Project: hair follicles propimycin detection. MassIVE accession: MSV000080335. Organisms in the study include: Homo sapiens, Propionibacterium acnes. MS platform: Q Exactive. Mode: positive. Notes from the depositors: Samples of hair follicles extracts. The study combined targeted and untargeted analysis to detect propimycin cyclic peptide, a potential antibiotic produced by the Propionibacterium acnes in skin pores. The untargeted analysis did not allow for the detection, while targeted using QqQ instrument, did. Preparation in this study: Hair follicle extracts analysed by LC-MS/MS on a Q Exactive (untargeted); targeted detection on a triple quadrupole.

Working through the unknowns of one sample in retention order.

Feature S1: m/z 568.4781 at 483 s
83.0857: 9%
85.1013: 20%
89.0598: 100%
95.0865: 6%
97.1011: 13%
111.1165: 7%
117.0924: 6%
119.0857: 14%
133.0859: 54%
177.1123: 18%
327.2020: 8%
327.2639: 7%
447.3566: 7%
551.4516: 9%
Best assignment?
[M+NH4]+ of C30H62O8; a weak lead is CCCCCCCCCCCCCCCCOCCOCCOCCOCCOCCOCCOCCO or something close to it. Likely class: Organooxygen compounds.
Chance of each structure for C30H62O8 [M+NH4]+: CCCCCCCCCCCCCCCCOCCOCCOCCOCCOCCOCCOCCO, p=0.67; something else, p=0.33
Fragment ions: 551.4516 = C30H63O8+ (NH3 lost); 327.2020 = C14H31O8+; 119.0857 = C9H11+; 111.1165 = C8H15+; 97.1011 = C7H13+; 95.0865 = C7H11+; 85.1013 = C6H13+; 83.0857 = C6H11+

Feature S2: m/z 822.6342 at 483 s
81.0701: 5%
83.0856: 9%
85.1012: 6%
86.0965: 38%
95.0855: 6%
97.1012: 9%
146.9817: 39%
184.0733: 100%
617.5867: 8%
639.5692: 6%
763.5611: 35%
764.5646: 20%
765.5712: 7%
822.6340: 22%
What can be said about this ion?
Tentatively the lipid PC O-40:5 (C48H88NO7P, [M+H]+). This scan alone may not settle the call.
Fragment ions: 822.6340 = C48H89NO7P+ (precursor); 763.5611 = C45H80O7P+ (C3H9N lost); 639.5692 = C43H75O3+; 617.5867 = C41H77O3+; 184.0733 = C5H15NO4P+; 97.1012 = C7H13+; 95.0855 = C7H11+; 86.0965 = C5H12N+; 85.1012 = C6H13+; 83.0856 = C6H11+; 81.0701 = C6H9+

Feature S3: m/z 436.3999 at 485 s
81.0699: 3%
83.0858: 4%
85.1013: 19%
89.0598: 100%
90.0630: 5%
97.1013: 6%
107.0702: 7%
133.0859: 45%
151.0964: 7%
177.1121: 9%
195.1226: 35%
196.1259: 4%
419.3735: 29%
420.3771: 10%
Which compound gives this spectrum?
Likely 2-[2-[2-(2-hexadecoxyethoxy)ethoxy]ethoxy]ethanol, CCCCCCCCCCCCCCCCOCCOCCOCCOCCO or a close isomer (C24H50O5, [M+NH4]+). Likely class: Organooxygen compounds.
Chance of each structure for C24H50O5 [M+NH4]+: 2-[2-[2-(2-hexadecoxyethoxy)ethoxy]ethoxy]ethanol, CCCCCCCCCCCCCCCCOCCOCCOCCOCCO, p=0.72; something else, p=0.28
Fragment ions: 419.3735 = C24H51O5+ (NH3 lost); 195.1226 = C8H19O5+; 151.0964 = C6H15O4+; 107.0702 = C4H11O3+; 97.1013 = C7H13+; 85.1013 = C6H13+; 83.0858 = C6H11+

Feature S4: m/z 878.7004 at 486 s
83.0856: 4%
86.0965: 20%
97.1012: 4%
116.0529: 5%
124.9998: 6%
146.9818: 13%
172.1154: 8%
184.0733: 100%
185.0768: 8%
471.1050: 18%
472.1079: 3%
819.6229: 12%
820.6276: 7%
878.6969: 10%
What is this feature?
Likely the lipid PC O-44:5 (C52H96NO7P, [M+H]+).
Fragment ions: 878.6969 = C52H97NO7P+ (precursor); 819.6229 = C49H88O7P+ (C3H9N lost); 184.0733 = C5H15NO4P+; 124.9998 = C2H6O4P+; 86.0965 = C5H12N+; 83.0856 = C6H11+

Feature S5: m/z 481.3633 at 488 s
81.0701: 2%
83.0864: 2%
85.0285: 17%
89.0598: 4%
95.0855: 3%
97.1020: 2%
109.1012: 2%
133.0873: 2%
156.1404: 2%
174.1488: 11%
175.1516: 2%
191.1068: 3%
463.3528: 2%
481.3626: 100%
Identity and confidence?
Neutral losses: H2O to 463.3528. Low-mass fragments fit 109.1012 C8H13+, 97.1020 C7H13+, 95.0855 C7H11+, 89.0598 C4H9O2+, 85.0285 C4H5O2+, 83.0864 C6H11+, 81.0701 C6H9+. No confident formula. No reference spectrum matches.

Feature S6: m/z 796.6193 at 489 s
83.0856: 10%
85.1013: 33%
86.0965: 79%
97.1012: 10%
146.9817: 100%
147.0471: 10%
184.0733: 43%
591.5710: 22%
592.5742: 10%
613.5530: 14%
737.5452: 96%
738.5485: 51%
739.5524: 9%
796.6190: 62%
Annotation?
C44H88NNaO7P+; most likely C44H88NO7P as [M+Na]+. No structure assigned. Likely class: Glycerophospholipids.
Fragment ions: 796.6190 = C44H88NNaO7P+ (precursor); 737.5452 = C41H79NaO7P+ (C3H9N lost); 146.9817 = C2H5NaO4P+; 97.1012 = C7H13+; 86.0965 = C5H12N+; 85.1013 = C6H13+; 83.0856 = C6H11+

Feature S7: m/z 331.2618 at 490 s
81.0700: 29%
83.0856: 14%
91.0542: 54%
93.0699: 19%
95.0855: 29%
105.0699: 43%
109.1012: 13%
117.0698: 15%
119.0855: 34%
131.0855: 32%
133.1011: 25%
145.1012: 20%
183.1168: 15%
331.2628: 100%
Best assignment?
C22H35O2+; most likely C22H34O2 as [M+H]+. No structure assigned. Likely class: Fatty Acyls.
Fragment ions: 331.2628 = C22H35O2+ (precursor); 145.1012 = C11H13+; 133.1011 = C10H13+; 131.0855 = C10H11+; 119.0855 = C9H11+; 117.0698 = C9H9+; 109.1012 = C8H13+; 105.0699 = C8H9+; 95.0855 = C7H11+; 93.0699 = C7H9+; 91.0542 = C7H7+; 83.0856 = C6H11+; 81.0700 = C6H9+

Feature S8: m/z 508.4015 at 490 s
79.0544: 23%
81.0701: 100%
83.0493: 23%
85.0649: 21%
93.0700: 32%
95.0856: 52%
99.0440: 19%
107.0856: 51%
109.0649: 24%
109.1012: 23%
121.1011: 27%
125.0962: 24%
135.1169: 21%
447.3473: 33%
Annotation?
C30H54NO5+; most likely C30H50O5 as [M+NH4]+. No structure assigned. Likely class: Prenol lipids.
Fragment ions: 447.3473 = C28H47O4+ (C2H7NO lost); 125.0962 = C8H13O+; 109.1012 = C8H13+; 109.0649 = C7H9O+; 107.0856 = C8H11+; 99.0440 = C5H7O2+; 95.0856 = C7H11+; 93.0700 = C7H9+; 85.0649 = C5H9O+; 83.0493 = C5H7O+; 81.0701 = C6H9+; 79.0544 = C6H7+

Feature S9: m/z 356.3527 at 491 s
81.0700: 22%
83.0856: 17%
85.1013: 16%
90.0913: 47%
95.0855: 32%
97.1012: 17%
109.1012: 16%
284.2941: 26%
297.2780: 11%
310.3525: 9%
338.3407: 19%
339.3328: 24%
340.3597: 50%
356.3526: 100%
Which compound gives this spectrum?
C22H46NO2+; most likely C22H45NO2 as [M+H]+. No structure assigned. Likely class: Fatty Acyls.
Fragment ions: 356.3526 = C22H46NO2+ (precursor); 338.3407 = C22H44NO+ (H2O lost); 297.2780 = C19H37O2+ (C3H9N lost); 284.2941 = C18H38NO+ (C4H8O lost); 109.1012 = C8H13+; 97.1012 = C7H13+; 95.0855 = C7H11+; 90.0913 = C4H12NO+; 85.1013 = C6H13+; 83.0856 = C6H11+; 81.0700 = C6H9+

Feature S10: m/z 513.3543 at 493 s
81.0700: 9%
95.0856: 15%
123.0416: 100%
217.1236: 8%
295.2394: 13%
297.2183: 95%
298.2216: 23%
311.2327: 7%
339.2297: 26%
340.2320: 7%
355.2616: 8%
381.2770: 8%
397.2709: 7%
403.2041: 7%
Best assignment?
Ion formula probably C30H50NaO5+.
Fragment ions: 397.2709 = C24H38NaO3+; 381.2770 = C24H38NaO2+; 339.2297 = C21H32NaO2+; 311.2327 = C20H32NaO+; 297.2183 = C19H30NaO+; 217.1236 = C14H17O2+; 123.0416 = C5H8NaO2+; 95.0856 = C7H11+; 81.0700 = C6H9+

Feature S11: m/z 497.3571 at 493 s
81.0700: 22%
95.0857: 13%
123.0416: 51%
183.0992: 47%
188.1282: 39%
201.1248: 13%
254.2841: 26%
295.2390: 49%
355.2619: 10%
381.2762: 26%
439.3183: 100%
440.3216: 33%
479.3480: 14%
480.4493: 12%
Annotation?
Neutral losses: H2O to 479.3480. Low-mass fragments fit 95.0857 C7H11+, 81.0700 C6H9+. No confident formula. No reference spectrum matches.

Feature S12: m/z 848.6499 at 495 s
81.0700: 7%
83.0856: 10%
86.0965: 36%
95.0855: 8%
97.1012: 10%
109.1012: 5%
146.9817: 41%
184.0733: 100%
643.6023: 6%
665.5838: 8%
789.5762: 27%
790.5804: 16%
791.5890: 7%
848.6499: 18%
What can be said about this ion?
Ion formula probably C48H92NNaO7P+. Likely class: Glycerophospholipids.
Fragment ions: 848.6499 = C48H92NNaO7P+ (precursor); 791.5890 = C45H85NaO7P+ (C3H7N lost); 790.5804 = C45H84NaO7P+•; 789.5762 = C45H83NaO7P+ (C3H9N lost); 146.9817 = C2H5NaO4P+; 109.1012 = C8H13+; 97.1012 = C7H13+; 95.0855 = C7H11+; 86.0965 = C5H12N+; 83.0856 = C6H11+; 81.0700 = C6H9+

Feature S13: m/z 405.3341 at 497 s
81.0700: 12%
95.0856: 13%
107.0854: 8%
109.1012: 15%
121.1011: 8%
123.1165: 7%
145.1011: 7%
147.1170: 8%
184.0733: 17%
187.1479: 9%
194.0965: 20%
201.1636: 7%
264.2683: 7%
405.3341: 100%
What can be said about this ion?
Low-mass fragments fit 147.1170 C11H15+, 145.1011 C11H13+, 109.1012 C8H13+, 107.0854 C8H11+, 95.0856 C7H11+, 81.0700 C6H9+. No confident formula. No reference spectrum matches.

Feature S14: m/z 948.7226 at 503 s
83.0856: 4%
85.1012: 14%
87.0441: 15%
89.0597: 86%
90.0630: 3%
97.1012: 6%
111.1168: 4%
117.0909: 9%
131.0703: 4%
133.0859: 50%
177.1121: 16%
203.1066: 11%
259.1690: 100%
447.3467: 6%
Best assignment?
C48H102NO16+; most likely C48H98O16 as [M+NH4]+. No structure assigned. This scan alone may not settle the call.
Chance of each structure for C48H98O16 [M+NH4]+: CCCCCCCCCCCCCCCCCCOCCOCCOCCOCCOCCOCCOCCOCCOCCOCCOCCOCCOCCOCCOCCO, p=0.39; something else, p=0.61
Fragment ions: 447.3467 = C28H47O4+; 259.1690 = C17H23O2+; 203.1066 = C13H15O2+; 177.1121 = C8H17O4+; 133.0859 = C6H13O3+; 131.0703 = C6H11O3+; 117.0909 = C6H13O2+; 97.1012 = C7H13+; 89.0597 = C4H9O2+; 87.0441 = C4H7O2+; 85.1012 = C6H13+

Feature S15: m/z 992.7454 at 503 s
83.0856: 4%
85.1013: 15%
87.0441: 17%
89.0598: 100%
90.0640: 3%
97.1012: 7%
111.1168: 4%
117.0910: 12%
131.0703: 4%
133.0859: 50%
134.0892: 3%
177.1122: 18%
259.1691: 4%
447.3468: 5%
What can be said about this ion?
[M+NH4]+ of C50H102O17; a weak lead is CCCCCCCCCCCCCCCCCCOCCOCCOCCOCCOCCOCCOCCOCCOCCOCCOCCOCCOCCOCCOCCOCCO or something close to it.
Chance of each structure for C50H102O17 [M+NH4]+: CCCCCCCCCCCCCCCCCCOCCOCCOCCOCCOCCOCCOCCOCCOCCOCCOCCOCCOCCOCCOCCOCCO, p=0.53; CC(C)CCCCCCCCCCCCCCCOCCOCCOCCOCCOCCOCCOCCOCCOCCOCCOCCOCCOCCOCCOCCOCCO, p=0.04; something else, p=0.43
Fragment ions: 447.3468 = C28H47O4+; 177.1122 = C8H17O4+; 133.0859 = C6H13O3+; 131.0703 = C6H11O3+; 117.0910 = C6H13O2+; 97.1012 = C7H13+; 89.0598 = C4H9O2+; 87.0441 = C4H7O2+; 85.1013 = C6H13+; 83.0856 = C6H11+

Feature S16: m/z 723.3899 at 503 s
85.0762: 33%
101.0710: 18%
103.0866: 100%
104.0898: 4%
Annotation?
Low-mass fragments fit 103.0866 C4H11N2O+, 101.0710 C4H9N2O+, 85.0762 C4H9N2+. No confident formula. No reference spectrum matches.

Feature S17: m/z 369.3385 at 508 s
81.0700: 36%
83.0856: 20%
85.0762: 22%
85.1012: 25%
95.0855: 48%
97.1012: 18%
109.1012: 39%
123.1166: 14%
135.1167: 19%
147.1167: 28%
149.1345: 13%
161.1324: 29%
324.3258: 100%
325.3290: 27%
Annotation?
Low-mass fragments fit 161.1324 C12H17+, 147.1167 C11H15+, 109.1012 C8H13+, 97.1012 C7H13+, 95.0855 C7H11+, 85.1012 C6H13+, 85.0762 C4H9N2+, 83.0856 C6H11+, 81.0700 C6H9+. No confident formula. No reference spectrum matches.

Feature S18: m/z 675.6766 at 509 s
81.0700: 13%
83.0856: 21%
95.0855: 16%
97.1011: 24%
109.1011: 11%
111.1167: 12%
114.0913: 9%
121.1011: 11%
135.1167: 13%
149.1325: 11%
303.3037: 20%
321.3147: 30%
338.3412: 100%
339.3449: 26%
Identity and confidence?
Tentatively the lipid FA 22:1 amide (C22H43NO, [2M+H]+). This ion alone may not settle the call.
Fragment ions: 338.3412 = C22H44NO+; 321.3147 = C22H41O+; 303.3037 = C22H39+; 149.1325 = C11H17+; 114.0913 = C6H12NO+; 111.1167 = C8H15+; 109.1011 = C8H13+; 97.1011 = C7H13+; 95.0855 = C7H11+; 83.0856 = C6H11+; 81.0700 = C6H9+

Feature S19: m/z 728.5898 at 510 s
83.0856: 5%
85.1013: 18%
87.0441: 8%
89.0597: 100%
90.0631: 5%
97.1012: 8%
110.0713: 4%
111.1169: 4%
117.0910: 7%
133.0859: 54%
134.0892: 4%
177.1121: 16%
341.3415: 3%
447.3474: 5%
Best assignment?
[M+NH4]+ of C38H78O11; a weak lead is CCCCCCCCCCCCCCCCCCOCCOCCOCCOCCOCCOCCOCCOCCOCCOCCO or something close to it. Likely class: Organooxygen compounds.
Chance of each structure for C38H78O11 [M+NH4]+: CCCCCCCCCCCCCCCCCCOCCOCCOCCOCCOCCOCCOCCOCCOCCOCCO, p=0.53; something else, p=0.47
Fragment ions: 117.0910 = C6H13O2+; 97.1012 = C7H13+; 87.0441 = C4H7O2+; 85.1013 = C6H13+; 83.0856 = C6H11+

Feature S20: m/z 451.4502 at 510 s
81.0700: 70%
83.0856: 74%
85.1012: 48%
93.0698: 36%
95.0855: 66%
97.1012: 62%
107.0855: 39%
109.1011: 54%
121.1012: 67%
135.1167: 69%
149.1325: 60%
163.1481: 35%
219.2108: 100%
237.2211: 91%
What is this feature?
Ion formula probably C30H59O2+.
Fragment ions: 237.2211 = C16H29O+; 219.2108 = C16H27+; 163.1481 = C12H19+; 149.1325 = C11H17+; 109.1011 = C8H13+; 107.0855 = C8H11+; 97.1012 = C7H13+; 95.0855 = C7H11+; 93.0698 = C7H9+; 85.1012 = C6H13+; 83.0856 = C6H11+; 81.0700 = C6H9+

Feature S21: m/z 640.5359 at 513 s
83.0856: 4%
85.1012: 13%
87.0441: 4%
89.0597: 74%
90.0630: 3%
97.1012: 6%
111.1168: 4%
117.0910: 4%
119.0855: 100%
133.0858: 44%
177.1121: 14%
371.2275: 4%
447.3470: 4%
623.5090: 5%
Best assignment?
[M+NH4]+ of C34H70O9; a weak lead is CCCCCCCCCCCCCCCCCCOCCOCCOCCOCCOCCOCCOCCOCCO or something close to it.
Chance of each structure for C34H70O9 [M+NH4]+: CCCCCCCCCCCCCCCCCCOCCOCCOCCOCCOCCOCCOCCOCCO, p=0.59; something else, p=0.41
Fragment ions: 623.5090 = C34H71O9+ (NH3 lost); 119.0855 = C9H11+; 117.0910 = C6H13O2+; 97.1012 = C7H13+; 87.0441 = C4H7O2+; 85.1012 = C6H13+

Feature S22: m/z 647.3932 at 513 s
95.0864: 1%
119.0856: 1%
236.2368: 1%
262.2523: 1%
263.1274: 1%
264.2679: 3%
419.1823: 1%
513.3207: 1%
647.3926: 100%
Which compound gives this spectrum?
Low-mass fragments fit 119.0856 C9H11+, 95.0864 C7H11+. No confident formula. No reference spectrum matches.

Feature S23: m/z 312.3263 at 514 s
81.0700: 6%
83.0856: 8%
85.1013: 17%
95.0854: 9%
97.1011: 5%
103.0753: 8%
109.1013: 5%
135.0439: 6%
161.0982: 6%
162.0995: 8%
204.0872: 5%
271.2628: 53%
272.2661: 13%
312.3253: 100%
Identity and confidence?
Ion formula probably C20H42NO+. This spectrum alone may not be enough to confirm it.

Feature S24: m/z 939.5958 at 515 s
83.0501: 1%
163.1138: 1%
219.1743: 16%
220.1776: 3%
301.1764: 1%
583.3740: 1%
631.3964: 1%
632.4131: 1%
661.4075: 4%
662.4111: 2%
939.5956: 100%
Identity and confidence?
[M+Na]+ of C56H84O10; best candidate, uncertain: CC(C)(C)c1cc(CCC(=O)OCC(CO)(COC(=O)CCc2cc(C(C)(C)C)c(O)c(C(C)(C)C)c2)COC(=O)CCc2cc(C(C)(C)C)c(O)c(C(C)(C)C)c2)cc(C(C)(C)C)c1O.
Chance of each structure for C56H84O10 [M+Na]+: CC(C)(C)c1cc(CCC(=O)OCC(CO)(COC(=O)CCc2cc(C(C)(C)C)c(O)c(C(C)(C)C)c2)COC(=O)CCc2cc(C(C)(C)C)c(O)c(C(C)(C)C)c2)cc(C(C)(C)C)c1O, p=0.68; something else, p=0.32
Fragment ions: 939.5956 = C56H84NaO10+ (precursor); 301.1764 = C17H26NaO3+; 219.1743 = C15H23O+; 83.0501 = C5H7O+

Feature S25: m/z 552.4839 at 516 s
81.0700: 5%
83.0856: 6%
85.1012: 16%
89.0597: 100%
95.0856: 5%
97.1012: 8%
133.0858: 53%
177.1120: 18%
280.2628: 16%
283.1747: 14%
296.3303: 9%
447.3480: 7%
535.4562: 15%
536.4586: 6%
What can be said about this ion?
[M+NH4]+ of C30H62O7; a weak lead is CCCCCCCCCCCCCCCCCCOCCOCCOCCOCCOCCOCCO or something close to it. Likely class: Organooxygen compounds.
Chance of each structure for C30H62O7 [M+NH4]+: CCCCCCCCCCCCCCCCCCOCCOCCOCCOCCOCCOCCO, p=0.54; something else, p=0.46
Fragment ions: 535.4562 = C30H63O7+ (NH3 lost); 296.3303 = C20H42N+; 283.1747 = C12H27O7+; 280.2628 = C18H34NO+; 97.1012 = C7H13+; 95.0856 = C7H11+; 85.1012 = C6H13+; 83.0856 = C6H11+; 81.0700 = C6H9+

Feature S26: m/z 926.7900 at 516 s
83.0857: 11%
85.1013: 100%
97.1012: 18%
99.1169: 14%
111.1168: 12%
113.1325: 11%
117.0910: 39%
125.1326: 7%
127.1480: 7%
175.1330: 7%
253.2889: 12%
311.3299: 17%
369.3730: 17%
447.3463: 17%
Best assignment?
Ion formula probably C51H108NO12+.
Chance of each structure for C51H104O12 [M+NH4]+: CCCCCCCCCCCCCCCCCCOCC(C)OCC(C)OCC(C)OCC(C)OCC(C)OCC(C)OCC(C)OCC(C)OCC(C)OCC(C)OCC(C)O (in silico), p=0.16; something else, p=0.84
Fragment ions: 447.3463 = C28H47O4+; 369.3730 = C24H49O2+; 311.3299 = C21H43O+; 253.2889 = C18H37+; 175.1330 = C9H19O3+; 127.1480 = C9H19+; 125.1326 = C9H17+; 117.0910 = C6H13O2+; 113.1325 = C8H17+; 111.1168 = C8H15+; 99.1169 = C7H15+; 97.1012 = C7H13+; 85.1013 = C6H13+; 83.0857 = C6H11+

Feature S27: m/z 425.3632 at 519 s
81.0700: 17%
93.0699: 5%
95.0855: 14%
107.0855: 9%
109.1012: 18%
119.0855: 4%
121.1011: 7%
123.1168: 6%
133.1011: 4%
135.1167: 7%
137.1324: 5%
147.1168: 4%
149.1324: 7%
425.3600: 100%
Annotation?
C24H50NaO4+; most likely C24H50O4 as [M+Na]+. No structure assigned.
Fragment ions: 425.3600 = C24H50NaO4+ (precursor); 149.1324 = C11H17+; 147.1168 = C11H15+; 137.1324 = C10H17+; 133.1011 = C10H13+; 119.0855 = C9H11+; 109.1012 = C8H13+; 107.0855 = C8H11+; 95.0855 = C7H11+; 93.0699 = C7H9+; 81.0700 = C6H9+

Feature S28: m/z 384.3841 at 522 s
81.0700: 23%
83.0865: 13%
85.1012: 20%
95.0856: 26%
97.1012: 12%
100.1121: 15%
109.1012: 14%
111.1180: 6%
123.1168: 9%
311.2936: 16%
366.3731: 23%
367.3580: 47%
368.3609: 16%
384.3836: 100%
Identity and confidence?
C24H50NO2+; most likely C24H49NO2 as [M+H]+. No structure assigned.
Chance of each structure for C24H49NO2 [M+H]+: NAE 22:0, CCCCCCCCCCCCCCCCCCCCCC(=O)NCCO, p=0.25; something else, p=0.75
Fragment ions: 384.3836 = C24H50NO2+ (precursor); 367.3580 = C24H47O2+ (NH3 lost); 366.3731 = C24H48NO+ (H2O lost); 311.2936 = C20H39O2+ (C4H11N lost); 109.1012 = C8H13+; 100.1121 = C6H14N+; 97.1012 = C7H13+; 95.0856 = C7H11+; 85.1012 = C6H13+; 83.0865 = C6H11+; 81.0700 = C6H9+

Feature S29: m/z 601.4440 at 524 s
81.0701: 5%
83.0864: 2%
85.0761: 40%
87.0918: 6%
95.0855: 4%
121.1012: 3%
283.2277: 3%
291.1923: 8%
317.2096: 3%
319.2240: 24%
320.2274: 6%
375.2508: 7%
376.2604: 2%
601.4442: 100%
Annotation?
The ion is C35H62NaO6+.
